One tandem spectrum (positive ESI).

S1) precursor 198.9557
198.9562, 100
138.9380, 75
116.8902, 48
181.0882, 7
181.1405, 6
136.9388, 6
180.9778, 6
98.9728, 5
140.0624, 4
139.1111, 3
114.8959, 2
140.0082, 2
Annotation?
Reads as inorganic or metal-containing ion. Confidence 0.80. Elutes at 25 s.

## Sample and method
Species: Mus musculus
Study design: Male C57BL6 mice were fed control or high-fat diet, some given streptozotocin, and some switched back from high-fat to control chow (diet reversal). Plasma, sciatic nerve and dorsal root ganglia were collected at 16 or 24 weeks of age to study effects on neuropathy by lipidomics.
Sample: material: plasma; treatment: high-fat diet; time: 24 weeks of age; strain: C57BL/6
Dataset: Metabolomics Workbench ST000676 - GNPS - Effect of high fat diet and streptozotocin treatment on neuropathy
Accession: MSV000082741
